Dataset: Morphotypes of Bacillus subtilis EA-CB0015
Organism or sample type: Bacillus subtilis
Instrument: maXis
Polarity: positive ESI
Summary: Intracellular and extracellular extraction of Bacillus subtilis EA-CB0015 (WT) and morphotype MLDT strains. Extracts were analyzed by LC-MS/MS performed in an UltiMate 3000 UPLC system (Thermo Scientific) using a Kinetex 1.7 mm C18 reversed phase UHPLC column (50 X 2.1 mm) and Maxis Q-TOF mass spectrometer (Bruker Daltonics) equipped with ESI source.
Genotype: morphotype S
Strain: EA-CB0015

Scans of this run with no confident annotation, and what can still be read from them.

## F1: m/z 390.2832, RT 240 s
95.087	12.72
102.057	50.29
120.066	100.00 "C4H10NO3+"
121.068	9.21
139.112	7.84 "C9H15O+"
148.060	10.94 "C5H10NO4+"
235.210	8.34
335.174	9.21
336.257	15.06
354.267	12.01 "C20H36NO4+ loss of 2 H2O"
Which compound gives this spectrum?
Tentative composition C20H40NO6+.

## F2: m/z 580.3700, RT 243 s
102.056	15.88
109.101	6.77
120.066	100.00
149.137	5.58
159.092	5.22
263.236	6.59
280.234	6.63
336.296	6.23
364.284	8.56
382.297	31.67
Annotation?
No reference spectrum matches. No formula scored well. Fragments with one fitting formula: 120.066 C4H10NO3+, 102.056 C4H8NO2+.

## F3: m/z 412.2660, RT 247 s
142.049	16.36
249.199	8.62
291.251	6.68 "C16H35O4+"
311.218	21.79 "C16H32NaO4+"
312.222	8.92
338.197	7.56 "C16H29NNaO5+ loss of C4H10O"
350.267	24.51 "C19H37NNaO3+ loss of CH2O3"
351.269	7.86
394.255	19.25 "C20H37NNaO5+ loss of H2O"
412.264	100.00 "C20H39NNaO6+ precursor"
Identity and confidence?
Tentative composition C20H39NNaO6+. Another ion of the same compound would help confirm this.

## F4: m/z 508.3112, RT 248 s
106.051	100.00 "C3H8NO3+"
121.102	4.48 "C9H13+"
135.118	4.87 "C10H15+"
137.045	6.26 "C4H9O5+"
149.131	4.64
205.193	13.18
223.205	12.68 "C15H27O+"
310.233	13.12
328.246	48.34
329.250	10.18
Identity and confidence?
Tentative composition C24H46NO10+. This scan alone may not settle the call.
Structure candidates for C24H45NO10 [M+H]+, most likely first: Broussonetine A, O=C(CCCO)CCCCCCCCCC1NC(CO)C(O)C1OC1OC(CO)C(O)C(O)C1O, p=0.14 | Broussonetine B, O=C(CCCCO)CCCCCCCCC1NC(CO)C(O)C1OC1OC(CO)C(O)C(O)C1O, p=0.13 | O=C(O)CC(CCCCCCCCCC1CCC(O)C(CO)N1)OC1OC(CO)C(O)C(O)C1O, p=0.03 | something else, p=0.70

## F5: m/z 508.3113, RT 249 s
106.051	100.00 "C3H8NO3+"
107.049	5.15 "C7H7O+"
108.057	8.39
137.044	21.91 "C4H9O5+"
205.194	11.88
223.207	8.23 "C15H27O+"
310.235	9.00
328.248	36.52 "C18H34NO4+"
329.246	7.77 "C22H33O2+"
387.242	9.31
Which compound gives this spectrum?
Tentative composition C24H46NO10+. This scan alone may not settle the call.
Structure candidates for C24H45NO10 [M+H]+, most likely first: Broussonetine A, O=C(CCCO)CCCCCCCCCC1NC(CO)C(O)C1OC1OC(CO)C(O)C(O)C1O, p=0.14 | Broussonetine B, O=C(CCCCO)CCCCCCCCC1NC(CO)C(O)C1OC1OC(CO)C(O)C(O)C1O, p=0.13 | O=C(O)CC(CCCCCCCCCC1CCC(O)C(CO)N1)OC1OC(CO)C(O)C(O)C1O, p=0.03 | something else, p=0.70

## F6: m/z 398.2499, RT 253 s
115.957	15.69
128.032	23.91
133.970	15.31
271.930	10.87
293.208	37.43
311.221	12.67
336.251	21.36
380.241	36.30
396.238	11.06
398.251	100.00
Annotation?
Ion formula C19H37NNaO6+; adduct and structure open. Another ion of the same compound would help confirm this.

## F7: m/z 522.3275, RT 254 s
102.056	24.06 "C4H8NO2+"
120.066	100.00 "C4H10NO3+"
135.114	5.06
205.194	6.87 "C15H25+"
223.207	6.36 "C15H27O+"
324.252	14.14 "C19H34NO3+"
342.265	16.17 "C19H36NO4+"
343.264	6.03 "C23H35O2+"
Best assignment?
C25H48NO10+; most likely C25H47NO10 as [M+H]+. No structure assigned.

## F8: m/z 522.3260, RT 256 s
102.056	30.62 "C4H8NO2+"
120.067	100.00 "C4H10NO3+"
121.067	9.57
137.131	12.26
144.084	10.27
223.198	10.37
296.249	11.17
324.256	23.23 "C19H34NO3+"
342.264	33.11 "C19H36NO4+"
388.282	13.16
Annotation?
Tentative composition C25H48NO10+. This scan alone may not settle the call.

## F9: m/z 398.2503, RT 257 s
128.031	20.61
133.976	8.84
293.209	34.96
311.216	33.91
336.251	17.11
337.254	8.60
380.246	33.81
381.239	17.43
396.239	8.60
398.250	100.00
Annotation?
Ion formula C19H37NNaO6+; adduct and structure open. Another ion of the same compound would help confirm this.

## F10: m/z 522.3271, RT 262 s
106.051	100.00 "C3H8NO3+"
109.104	7.65
120.067	15.30 "C4H10NO3+"
137.106	6.63
237.221	20.98 "C16H29O+"
324.252	22.63 "C19H34NO3+"
325.246	8.79
342.264	42.16 "C19H36NO4+"
343.268	11.88
522.329	8.98 "C25H48NO10+ precursor"
Which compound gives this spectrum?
Tentative composition C25H48NO10+.

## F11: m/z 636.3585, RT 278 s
102.051	8.03
120.066	100.00 "C4H10NO3+"
121.072	5.33
191.178	4.13
237.220	8.95 "C16H29O+"
320.262	5.10 "C20H34NO2+"
338.270	15.72 "C20H36NO3+"
339.276	4.17
356.279	64.31 "C20H38NO4+"
357.283	12.48
Best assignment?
C30H54NO13+; most likely C30H53NO13 as [M+H]+. No structure assigned.

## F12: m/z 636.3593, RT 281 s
95.088	5.41
106.051	100.00 "C3H8NO3+"
107.054	11.52
120.067	16.66 "C4H10NO3+"
251.233	14.69
310.271	6.60
338.273	17.81 "C20H36NO3+"
339.270	6.64 "C24H35O+"
356.280	76.46 "C20H38NO4+"
357.280	23.74
Identity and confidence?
C30H54NO13+; most likely C30H53NO13 as [M+H]+. No structure assigned. This scan alone may not settle the call.

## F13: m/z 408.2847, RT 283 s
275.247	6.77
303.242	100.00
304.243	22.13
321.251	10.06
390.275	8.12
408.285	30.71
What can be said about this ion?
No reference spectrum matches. Formula candidates: C22H38N3O4+ (score 0.80, explains 73%); C20H43NO5P+ (score 0.15, explains 82%). If right, neutral C22H37N3O4, [M+H]+. Under C22H38N3O4+: fragment formulas: 390.275 C22H36N3O3+, 303.242 C19H31N2O+, 275.247 C18H31N2+.

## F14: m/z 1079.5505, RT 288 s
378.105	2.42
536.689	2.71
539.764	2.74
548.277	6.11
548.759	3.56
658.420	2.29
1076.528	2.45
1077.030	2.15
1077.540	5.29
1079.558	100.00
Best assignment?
Tentative composition C49H76N12NaO14+. Another ion of the same compound would help confirm this.

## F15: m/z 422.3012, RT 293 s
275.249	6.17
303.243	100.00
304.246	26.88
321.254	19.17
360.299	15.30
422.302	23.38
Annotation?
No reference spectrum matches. Formula candidates: C23H40N3O4+ (score 0.72, explains 78%). If right, neutral C23H39N3O4, [M+H]+. Under C23H40N3O4+: peaks explained: 321.254 C19H33N2O2+, 303.243 C19H31N2O+, 275.249 C18H31N2+.

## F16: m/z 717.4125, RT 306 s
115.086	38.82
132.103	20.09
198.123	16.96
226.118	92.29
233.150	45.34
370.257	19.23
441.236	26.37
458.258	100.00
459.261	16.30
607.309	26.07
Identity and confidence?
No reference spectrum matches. No formula scored well. Fragments with one fitting formula: 132.103 C6H14NO2+, 115.086 C5H11N2O+.

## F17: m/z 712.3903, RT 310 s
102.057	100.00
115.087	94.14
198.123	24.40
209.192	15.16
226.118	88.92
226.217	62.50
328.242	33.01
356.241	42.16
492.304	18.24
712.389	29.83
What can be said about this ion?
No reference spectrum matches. No formula scored well. Fragments with one fitting formula: 115.087 C5H11N2O+, 102.057 C4H8NO2+.

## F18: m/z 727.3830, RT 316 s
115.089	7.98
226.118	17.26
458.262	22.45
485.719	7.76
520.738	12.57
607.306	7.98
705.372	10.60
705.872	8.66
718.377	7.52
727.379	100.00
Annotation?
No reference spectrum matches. No formula scored well.

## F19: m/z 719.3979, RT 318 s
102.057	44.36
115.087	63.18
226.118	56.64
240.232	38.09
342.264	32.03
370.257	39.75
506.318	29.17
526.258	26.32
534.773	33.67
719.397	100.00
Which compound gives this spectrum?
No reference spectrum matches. No formula scored well. Fragments with one fitting formula: 115.087 C5H11N2O+, 102.057 C4H8NO2+.

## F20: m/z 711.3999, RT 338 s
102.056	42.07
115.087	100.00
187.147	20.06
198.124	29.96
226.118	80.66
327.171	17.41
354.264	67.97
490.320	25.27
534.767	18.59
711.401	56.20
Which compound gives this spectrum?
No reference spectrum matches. No formula scored well. Fragments with one fitting formula: 115.087 C5H11N2O+, 102.056 C4H8NO2+.

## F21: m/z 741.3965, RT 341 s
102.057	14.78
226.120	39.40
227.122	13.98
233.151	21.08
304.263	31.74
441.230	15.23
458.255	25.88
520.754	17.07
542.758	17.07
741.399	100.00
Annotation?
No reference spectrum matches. No formula scored well. Fragments with one fitting formula: 102.057 C4H8NO2+.

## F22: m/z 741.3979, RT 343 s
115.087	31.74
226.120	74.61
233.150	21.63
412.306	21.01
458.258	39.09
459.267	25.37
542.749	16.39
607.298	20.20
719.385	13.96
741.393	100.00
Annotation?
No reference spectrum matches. No formula scored well. Fragments with one fitting formula: 115.087 C5H11N2O+.

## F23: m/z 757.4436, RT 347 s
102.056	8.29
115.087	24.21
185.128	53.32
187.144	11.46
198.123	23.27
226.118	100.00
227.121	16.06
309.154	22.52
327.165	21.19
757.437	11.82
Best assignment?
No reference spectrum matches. No formula scored well. Fragments with one fitting formula: 115.087 C5H11N2O+, 102.056 C4H8NO2+.

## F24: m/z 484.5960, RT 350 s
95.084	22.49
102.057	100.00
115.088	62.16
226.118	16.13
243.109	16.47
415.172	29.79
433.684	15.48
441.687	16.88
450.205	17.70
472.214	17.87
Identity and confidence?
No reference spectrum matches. No formula scored well. Fragments with one fitting formula: 115.088 C5H11N2O+, 102.057 C4H8NO2+.

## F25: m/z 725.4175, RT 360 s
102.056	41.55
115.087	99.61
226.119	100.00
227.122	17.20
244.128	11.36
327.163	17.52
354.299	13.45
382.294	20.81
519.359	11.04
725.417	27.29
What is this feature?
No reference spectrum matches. No formula scored well. Fragments with one fitting formula: 115.087 C5H11N2O+, 102.056 C4H8NO2+.

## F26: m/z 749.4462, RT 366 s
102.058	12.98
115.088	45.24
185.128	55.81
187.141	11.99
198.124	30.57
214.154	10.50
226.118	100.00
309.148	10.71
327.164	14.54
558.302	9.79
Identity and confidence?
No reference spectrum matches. No formula scored well. Fragments with one fitting formula: 115.088 C5H11N2O+.

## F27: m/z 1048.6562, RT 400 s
455.308	4.86
572.367	3.66
685.448	4.35
707.429	15.56
732.508	3.78
804.477	7.67
879.488	3.78 "C42H72N4NaO14+"
935.579	7.50
1046.650	10.59
1048.648	100.00 "C51H91N7NaO14+ precursor"
Which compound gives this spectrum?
Tentatively CC(C)CCCCCCCC(O)CC(=O)NC(CCC(=O)O)C(=O)NC(CC(C)C)C(=O)NC(CC(C)C)C(=O)NC(C(=O)NC(CC(=O)O)C(=O)NC(CC(C)C)C(=O)NC(CC(C)C)C(=O)O)C(C)C or a related isomer (C51H91N7O14, [M+Na]+). Class: Carboxylic acids and derivatives. Another ion of the same compound would help confirm this.

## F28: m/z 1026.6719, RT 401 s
227.175	51.86 "C12H23N2O2+"
342.229	100.00
441.272	48.36
442.270	25.24
455.312	94.92
456.315	41.14
568.398	59.38
569.401	27.10
667.461	26.90
685.451	48.61
Which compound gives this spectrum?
Tentatively CC(C)CCCCCCCC(O)CC(=O)NC(CCC(=O)O)C(=O)NC(CC(C)C)C(=O)NC(CC(C)C)C(=O)NC(C(=O)NC(CC(=O)O)C(=O)NC(CC(C)C)C(=O)NC(CC(C)C)C(=O)O)C(C)C or a related isomer (C51H91N7O14, [M+H]+). Class: Carboxylic acids and derivatives.
Structure candidates for C51H91N7O14 [M+H]+, most likely first: CC(C)CCCCCCCC(O)CC(=O)NC(CCC(=O)O)C(=O)NC(CC(C)C)C(=O)NC(CC(C)C)C(=O)NC(C(=O)NC(CC(=O)O)C(=O)NC(CC(C)C)C(=O)NC(CC(C)C)C(=O)O)C(C)C, p=0.31 | something else, p=0.69

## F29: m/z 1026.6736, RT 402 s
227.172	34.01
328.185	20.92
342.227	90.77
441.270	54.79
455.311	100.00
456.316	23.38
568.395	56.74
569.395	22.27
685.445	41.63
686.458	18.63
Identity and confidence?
Tentatively CC(C)CCCCCCCC(O)CC(=O)NC(CCC(=O)O)C(=O)NC(CC(C)C)C(=O)NC(CC(C)C)C(=O)NC(C(=O)NC(CC(=O)O)C(=O)NC(CC(C)C)C(=O)NC(CC(C)C)C(=O)O)C(C)C or a related isomer (C51H91N7O14, [M+H]+). Class: Carboxylic acids and derivatives.
Structure candidates for C51H91N7O14 [M+H]+, most likely first: CC(C)CCCCCCCC(O)CC(=O)NC(CCC(=O)O)C(=O)NC(CC(C)C)C(=O)NC(CC(C)C)C(=O)NC(C(=O)NC(CC(=O)O)C(=O)NC(CC(C)C)C(=O)NC(CC(C)C)C(=O)O)C(C)C, p=0.31 | something else, p=0.69

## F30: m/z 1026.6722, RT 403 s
227.179	30.57 "C17H23+"
328.184	17.82
342.225	100.00
343.230	22.14
441.268	40.09
455.311	85.45
456.318	22.84
568.395	48.39
667.460	19.21
685.447	32.84
Annotation?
Tentatively CC(C)CCCCCCCC(O)CC(=O)NC(CCC(=O)O)C(=O)NC(CC(C)C)C(=O)NC(CC(C)C)C(=O)NC(C(=O)NC(CC(=O)O)C(=O)NC(CC(C)C)C(=O)NC(CC(C)C)C(=O)O)C(C)C or a related isomer (C51H91N7O14, [M+H]+). Class: Carboxylic acids and derivatives.
Structure candidates for C51H91N7O14 [M+H]+, most likely first: CC(C)CCCCCCCC(O)CC(=O)NC(CCC(=O)O)C(=O)NC(CC(C)C)C(=O)NC(CC(C)C)C(=O)NC(C(=O)NC(CC(=O)O)C(=O)NC(CC(C)C)C(=O)NC(CC(C)C)C(=O)O)C(C)C, p=0.31 | something else, p=0.69

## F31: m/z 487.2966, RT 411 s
145.106	5.18
263.048	51.71
264.045	8.01
319.108	75.39 "C17H20O4P+"
320.085	6.49
320.110	11.54
329.068	4.63
375.170	100.00 "C21H28O4P+"
376.168	23.63
431.236	10.36 "C25H36O4P+ loss of C4H8"
Identity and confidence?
Tentatively CC(C)(C)c1cc2c(c(C(C)(C)C)c1)OP(=O)(O)Oc1c(cc(C(C)(C)C)cc1C(C)(C)C)C2 (C29H43O4P, [M+H]+). Class: Organic phosphoric acids and derivatives.
Structure candidates for C29H43O4P [M+H]+, most likely first: CC(C)(C)c1cc2c(c(C(C)(C)C)c1)OP(=O)(O)Oc1c(cc(C(C)(C)C)cc1C(C)(C)C)C2, p=0.52 | CC(C)(C)c1ccc2c(C(C)(C)C)c1Cc1c(C(C)(C)C)ccc(c1C(C)(C)C)OP(=O)(O)O2, p=0.04 | COP1(=O)Oc2c(cc(C(C)(C)C)cc2C(C)(C)C)-c2cc(C(C)(C)C)cc(C(C)(C)C)c2O1, p=0.04 | CC(C)(C)c1cc2c(c(C(C)(C)C)c1)Cc1c(cc(C(C)(C)C)cc1C(C)(C)C)OP(=O)(O)O2, p=0.04 | something else, p=0.36

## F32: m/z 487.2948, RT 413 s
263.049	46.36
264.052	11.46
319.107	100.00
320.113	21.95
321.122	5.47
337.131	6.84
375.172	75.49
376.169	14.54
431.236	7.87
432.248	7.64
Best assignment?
Ion formula C29H44O4P+; adduct and structure open. This scan alone may not settle the call.

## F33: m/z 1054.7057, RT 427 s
227.177	50.44 "C12H23N2O2+"
370.259	100.00
371.260	25.98
441.268	65.23
483.342	99.41
484.338	29.47
596.427	75.00
597.427	23.03
685.445	45.17
686.450	23.38
Annotation?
Tentatively CCC(C)CCCCCCCCC(O)CC(=O)NC(CCC(=O)O)C(=O)NC(CC(C)C)C(=O)NC(CC(C)C)C(=O)NC(C(=O)NC(CC(=O)O)C(=O)NC(CC(C)C)C(=O)NC(CC(C)C)C(=O)O)C(C)C or a related isomer (C53H95N7O14, [M+H]+). Class: Carboxylic acids and derivatives.
Structure candidates for C53H95N7O14 [M+H]+, most likely first: Gageostatin B, CCC(C)CC(C)CCCCCC(O)CC(=O)NC(CCC(=O)O)C(=O)NC(CC(C)C)C(=O)NC(CC(C)C)C(=O)NC(C(=O)NC(CC(=O)O)C(=O)NC(CC(C)C)C(=O)NC(CC(C)C)C(=O)O)C(C)C, p=0.10 | CCC(C)CCCCCCCCC(O)CC(=O)NC(CCC(=O)O)C(=O)NC(CC(C)C)C(=O)NC(CC(C)C)C(=O)NC(C(=O)NC(CC(=O)O)C(=O)NC(CC(C)C)C(=O)NC(CC(C)C)C(=O)O)C(C)C, p=0.09 | CC(C)CCCCCCCCCC(O)CC(=O)NC(CCC(=O)O)C(=O)NC(CC(C)C)C(=O)NC(CC(C)C)C(=O)NC(C(=O)NC(CC(=O)O)C(=O)NC(CC(C)C)C(=O)NC(CC(C)C)C(=O)O)C(C)C, p=0.08 | something else, p=0.73

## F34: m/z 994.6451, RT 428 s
227.174	43.63
229.118	23.41 "C10H17N2O4+"
310.201	37.04
328.187	44.38
423.280	32.54
441.276	74.02
554.372	42.50
685.450	100.00
686.456	39.53
994.642	57.71 "C50H88N7O13+ precursor"
Best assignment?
Tentatively Lipopeptide NO, CC(C)CCCCCCC1CC(=O)NC(CCC(=O)O)C(=O)NC(CC(C)C)C(=O)NC(CC(C)C)C(=O)NC(C(C)C)C(=O)NC(CC(=O)O)C(=O)NC(CC(C)C)C(=O)NC(CC(C)C)C(=O)O1 or a related isomer (C50H87N7O13, [M+H]+). Class: Peptidomimetics.
Structure candidates for C50H87N7O13 [M+H]+, most likely first: Lipopeptide NO, CC(C)CCCCCCC1CC(=O)NC(CCC(=O)O)C(=O)NC(CC(C)C)C(=O)NC(CC(C)C)C(=O)NC(C(C)C)C(=O)NC(CC(=O)O)C(=O)NC(CC(C)C)C(=O)NC(CC(C)C)C(=O)O1, p=0.07 | CCCCCCCCCC1CC(=O)NC(CCC(=O)O)C(=O)NC(CC(C)C)C(=O)NC(CC(C)C)C(=O)NC(C(C)C)C(=O)NC(CC(=O)O)C(=O)NC(CC(C)C)C(=O)NC(CC(C)C)C(=O)O1, p=0.03 | something else, p=0.90
